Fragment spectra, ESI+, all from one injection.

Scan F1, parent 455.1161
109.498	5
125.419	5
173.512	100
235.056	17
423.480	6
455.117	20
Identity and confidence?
Ion formula probably C18H24NaO12+. A better scan would help confirm this. Some main peaks are unassigned, so the spectrum may be mixed. Elutes at 97 s.

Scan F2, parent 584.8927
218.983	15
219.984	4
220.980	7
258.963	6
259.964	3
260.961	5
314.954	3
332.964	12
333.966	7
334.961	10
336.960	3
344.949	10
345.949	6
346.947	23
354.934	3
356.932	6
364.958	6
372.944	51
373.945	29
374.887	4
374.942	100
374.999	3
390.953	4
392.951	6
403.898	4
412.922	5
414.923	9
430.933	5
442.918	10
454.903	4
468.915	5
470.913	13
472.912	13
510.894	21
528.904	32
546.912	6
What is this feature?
Likely inorganic or metal-containing ion. (p = 0.80). Elutes at 89 s.

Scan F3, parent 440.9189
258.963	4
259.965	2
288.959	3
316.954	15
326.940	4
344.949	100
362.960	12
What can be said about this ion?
Likely inorganic or metal-containing ion. (p = 0.80). Elutes at 88 s.

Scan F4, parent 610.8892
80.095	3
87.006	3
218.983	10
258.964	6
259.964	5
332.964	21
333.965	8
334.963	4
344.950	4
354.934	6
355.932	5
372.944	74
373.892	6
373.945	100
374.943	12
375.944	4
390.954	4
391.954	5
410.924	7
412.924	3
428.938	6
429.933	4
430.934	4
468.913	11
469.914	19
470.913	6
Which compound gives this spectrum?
Likely inorganic or metal-containing ion. (p = 0.80). Elutes at 88 s.

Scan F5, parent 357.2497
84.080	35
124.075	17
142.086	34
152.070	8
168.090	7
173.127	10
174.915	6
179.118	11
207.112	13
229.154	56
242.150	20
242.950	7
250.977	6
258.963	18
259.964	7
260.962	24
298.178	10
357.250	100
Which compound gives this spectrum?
By mass alone: 173.127 C8H17N2O2+, 152.070 C8H10NO2+, 142.086 C7H12NO2+, 124.075 C7H10NO+, 84.080 C5H10N+. Commonly read as 84.080 (lysine or pipecolate immonium), though other structures fit. Formula candidates: C17H33N4O4+ 0.35. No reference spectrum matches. Elutes at 91 s.

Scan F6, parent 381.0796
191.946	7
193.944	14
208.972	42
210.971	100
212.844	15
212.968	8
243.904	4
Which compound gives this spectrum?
Likely inorganic or metal-containing ion. (p = 0.80). Elutes at 99 s.

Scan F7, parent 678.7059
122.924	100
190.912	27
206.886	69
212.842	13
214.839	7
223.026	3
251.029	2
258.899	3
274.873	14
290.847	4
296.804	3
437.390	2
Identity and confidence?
Likely inorganic or metal-containing ion. (p = 0.80). Elutes at 96 s.

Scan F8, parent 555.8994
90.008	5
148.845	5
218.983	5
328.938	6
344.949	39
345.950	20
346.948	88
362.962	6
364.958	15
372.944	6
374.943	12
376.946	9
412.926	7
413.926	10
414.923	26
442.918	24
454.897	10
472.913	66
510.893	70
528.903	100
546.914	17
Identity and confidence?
Likely inorganic or metal-containing ion. (p = 0.80). Elutes at 89 s.

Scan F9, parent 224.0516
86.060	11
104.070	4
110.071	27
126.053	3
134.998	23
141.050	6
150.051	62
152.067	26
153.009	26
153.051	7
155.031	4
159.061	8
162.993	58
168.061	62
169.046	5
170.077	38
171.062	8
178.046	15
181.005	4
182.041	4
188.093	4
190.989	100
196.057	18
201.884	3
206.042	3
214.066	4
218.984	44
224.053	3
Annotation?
Mass differences fit CO to 196.057, CH2O2 to 178.046, C2H2O3 to 150.051. By mass alone: 86.060 C4H8NO+. No formula scored well. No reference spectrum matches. Elutes at 93 s.

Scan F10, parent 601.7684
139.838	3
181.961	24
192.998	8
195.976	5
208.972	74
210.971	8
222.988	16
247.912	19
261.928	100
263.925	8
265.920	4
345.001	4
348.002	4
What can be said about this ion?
Likely inorganic or metal-containing ion. (p = 0.80). Elutes at 101 s.

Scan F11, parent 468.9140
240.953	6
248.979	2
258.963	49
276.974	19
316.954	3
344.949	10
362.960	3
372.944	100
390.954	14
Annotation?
Likely inorganic or metal-containing ion. (p = 0.80). Elutes at 88 s.

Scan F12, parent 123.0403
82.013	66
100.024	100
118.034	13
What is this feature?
Probably not a sample metabolite as such: magnesium adduct ion, MgC4H7N2O+. (p = 0.86). Elutes at 88 s.

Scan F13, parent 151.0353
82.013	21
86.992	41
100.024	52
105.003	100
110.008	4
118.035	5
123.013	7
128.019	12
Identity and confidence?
Probably not a sample metabolite as such: magnesium adduct ion, MgC5H7N2O2+. (p = 0.59). Elutes at 89 s.

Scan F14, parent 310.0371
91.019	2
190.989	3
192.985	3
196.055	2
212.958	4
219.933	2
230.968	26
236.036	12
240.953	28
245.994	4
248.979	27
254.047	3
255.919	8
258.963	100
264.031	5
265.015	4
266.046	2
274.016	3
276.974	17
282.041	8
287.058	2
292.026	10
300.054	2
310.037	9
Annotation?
Likely inorganic or metal-containing ion. (p = 0.80). Elutes at 91 s.

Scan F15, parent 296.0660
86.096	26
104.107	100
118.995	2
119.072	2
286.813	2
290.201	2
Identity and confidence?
Tentatively Glycero-3-phosphocholine, C[N+](C)(C)CCOP(=O)([O-])OCC(O)CO (C8H20NO6P, [M+K]+). (p = 0.62). Elutes at 101 s.
Annotated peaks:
  86.096 C5H12N+
  104.107 C5H14NO+
Chance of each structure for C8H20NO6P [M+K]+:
  Glycero-3-phosphocholine, C[N+](C)(C)CCOP(=O)([O-])OCC(O)CO (0.62)
  none of these (0.38)

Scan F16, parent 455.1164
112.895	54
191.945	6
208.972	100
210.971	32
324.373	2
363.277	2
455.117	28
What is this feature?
Ion formula probably C18H24NaO12+. A better scan would help confirm this. Some main peaks are unassigned, so the spectrum may be mixed. Elutes at 101 s.

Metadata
Organism: Sorghum bicolor
Acquired on: Orbitrap Fusion
Sample metadata: strain: accession PI56; material: root; method: HSS T3 reversed-phase LC, positive ESI, Orbitrap Fusion
Dataset: Sorghum Root Metabolomics
MassIVE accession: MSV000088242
